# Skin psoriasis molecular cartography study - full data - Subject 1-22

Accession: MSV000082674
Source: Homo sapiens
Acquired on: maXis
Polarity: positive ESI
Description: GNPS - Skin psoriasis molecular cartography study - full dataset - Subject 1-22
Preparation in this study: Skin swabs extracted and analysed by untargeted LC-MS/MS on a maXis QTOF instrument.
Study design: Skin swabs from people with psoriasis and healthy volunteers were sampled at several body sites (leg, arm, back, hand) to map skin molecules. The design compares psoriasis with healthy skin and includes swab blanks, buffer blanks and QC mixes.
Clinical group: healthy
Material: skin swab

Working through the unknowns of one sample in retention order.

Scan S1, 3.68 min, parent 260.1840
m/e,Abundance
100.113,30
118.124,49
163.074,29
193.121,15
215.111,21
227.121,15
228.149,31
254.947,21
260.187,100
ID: Ion formula probably C13H26NO4+. A better scan would help confirm this. Much of the strong signal is not assigned to this ion.

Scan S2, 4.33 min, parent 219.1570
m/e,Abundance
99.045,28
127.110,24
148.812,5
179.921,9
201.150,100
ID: Likely formula C11H22O4 ([M+H]+, ion C11H23O4+). A better scan would help confirm this. Confidence 0.75.
Peak formulas, by exact mass: 99.045 = C5H7O2+; 127.110 = C8H15O+ loss of C3H8O3; 201.150 = C11H21O3+ loss of H2O

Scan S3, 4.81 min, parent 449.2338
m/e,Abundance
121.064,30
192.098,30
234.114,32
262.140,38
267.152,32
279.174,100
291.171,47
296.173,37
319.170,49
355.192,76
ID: No confident match or formula.

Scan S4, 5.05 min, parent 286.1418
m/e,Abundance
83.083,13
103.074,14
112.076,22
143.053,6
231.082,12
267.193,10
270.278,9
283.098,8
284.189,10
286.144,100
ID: Ion formula probably C17H20NO3+. A better scan would help confirm this.

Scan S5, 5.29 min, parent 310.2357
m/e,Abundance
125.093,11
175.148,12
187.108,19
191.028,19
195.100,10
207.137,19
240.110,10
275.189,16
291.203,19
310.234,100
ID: Ion formula C16H33NNaO3+; adduct and structure open. Another ion of the same compound would help confirm this.

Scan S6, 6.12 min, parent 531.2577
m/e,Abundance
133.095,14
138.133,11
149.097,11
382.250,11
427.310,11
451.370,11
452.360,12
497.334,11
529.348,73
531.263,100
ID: Low-mass fragments fit 149.097 C10H13O+.

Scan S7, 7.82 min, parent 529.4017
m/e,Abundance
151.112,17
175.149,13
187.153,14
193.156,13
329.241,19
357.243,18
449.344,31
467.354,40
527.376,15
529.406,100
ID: Tentative formulas, best first: C29H57N2O4S+ (score 0.10, explains 82%).
